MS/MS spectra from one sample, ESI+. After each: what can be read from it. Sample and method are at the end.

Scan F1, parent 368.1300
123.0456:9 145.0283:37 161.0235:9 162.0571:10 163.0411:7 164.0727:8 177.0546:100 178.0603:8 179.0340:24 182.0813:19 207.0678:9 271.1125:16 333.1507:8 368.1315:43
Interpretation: Candidate ion formulas, none certain: C21H19FNO4+ (78% of fragment height). Retention time: 1.4 min.

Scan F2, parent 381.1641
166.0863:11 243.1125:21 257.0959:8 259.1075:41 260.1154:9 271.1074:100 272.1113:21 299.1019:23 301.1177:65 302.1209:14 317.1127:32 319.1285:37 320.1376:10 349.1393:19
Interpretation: Best ion formula, uncertain: C18H25N2O7+. Confidence 0.59. Retention time: 2.3 min.
Fragment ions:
- m/z 166.0863 C9H12NO2+
- m/z 243.1125 C14H15N2O2+
- m/z 259.1075 C14H15N2O3+
- m/z 271.1074 C15H15N2O3+
- m/z 299.1019 C16H15N2O4+ (C2H10O3 lost)
- m/z 301.1177 C16H17N2O4+ (C2H8O3 lost)
- m/z 317.1127 C16H17N2O5+ (C2H8O2 lost)
- m/z 319.1285 C16H19N2O5+ (C2H6O2 lost)
- m/z 320.1376 C16H20N2O5+•
- m/z 349.1393 C17H21N2O6+ (CH4O lost)

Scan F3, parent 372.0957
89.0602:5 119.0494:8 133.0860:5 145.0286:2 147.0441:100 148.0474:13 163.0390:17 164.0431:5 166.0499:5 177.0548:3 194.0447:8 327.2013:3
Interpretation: Candidate ion formulas, none certain: C19H15N3NaO4+ (96% of fragment height). Retention time: 1.8 min.

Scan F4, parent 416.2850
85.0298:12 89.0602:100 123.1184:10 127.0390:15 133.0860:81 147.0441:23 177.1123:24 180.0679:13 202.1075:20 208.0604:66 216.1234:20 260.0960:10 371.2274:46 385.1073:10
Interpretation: Best ion formula, uncertain: C18H42NO9+. Likely class: Organooxygen compounds. A better scan would help confirm this. Confidence 0.82. Retention time: 2.0 min.
Fragment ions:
- m/z 89.0602 C4H9O2+
- m/z 127.0390 C6H7O3+
- m/z 133.0860 C6H13O3+
- m/z 147.0441 C9H7O2+
- m/z 177.1123 C8H17O4+
- m/z 202.1075 C9H16NO4+
- m/z 216.1234 C10H18NO4+
- m/z 371.2274 C16H35O9+ (C2H7N lost)

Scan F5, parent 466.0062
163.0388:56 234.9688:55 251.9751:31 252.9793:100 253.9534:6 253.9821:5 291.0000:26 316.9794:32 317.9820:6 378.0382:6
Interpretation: Reads as inorganic or metal-containing ion. Confidence 0.65. Retention time: 1.3 min.

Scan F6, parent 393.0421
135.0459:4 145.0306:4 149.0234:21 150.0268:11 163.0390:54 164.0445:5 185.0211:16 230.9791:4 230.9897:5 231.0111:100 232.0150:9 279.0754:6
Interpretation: Tentatively 2-O-Caffeoylhydroxycitric acid, O=C(O)CC(O)(C(=O)O)C(OC(=O)C=Cc1ccc(O)c(O)c1)C(=O)O (C15H14O11, [M+Na]+). Confidence 0.59. Retention time: 1.1 min.
Structure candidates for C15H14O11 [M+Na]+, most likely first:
- 2-O-Caffeoylhydroxycitric acid, O=C(O)CC(O)(C(=O)O)C(OC(=O)C=Cc1ccc(O)c(O)c1)C(=O)O, p=59%
- something else, p=41%
Fragment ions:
- m/z 149.0234 C8H5O3+
- m/z 163.0390 C9H7O3+
- m/z 185.0211 C9H6NaO3+
- m/z 231.0111 C6H8NaO8+

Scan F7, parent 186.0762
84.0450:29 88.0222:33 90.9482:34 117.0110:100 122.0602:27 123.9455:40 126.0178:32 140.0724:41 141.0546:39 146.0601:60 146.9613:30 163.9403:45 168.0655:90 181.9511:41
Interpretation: Composition C8H12NO4+; not identified further. Some main peaks are unassigned, so the spectrum may be mixed. Retention time: 0.5 min.

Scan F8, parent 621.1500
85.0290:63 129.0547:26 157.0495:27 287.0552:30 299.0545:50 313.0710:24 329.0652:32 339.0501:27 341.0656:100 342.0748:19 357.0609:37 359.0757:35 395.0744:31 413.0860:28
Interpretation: By mass alone: 129.0547 C6H9O3+, 85.0290 C4H5O2+. Retention time: 3.2 min.

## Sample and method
Species: Zea mays
Instrument: Q-Exactive
Sample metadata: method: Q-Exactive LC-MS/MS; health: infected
Project: 3D-Maize I
Tags: Maize, Metabolomics, LC-MS/MS
Accession: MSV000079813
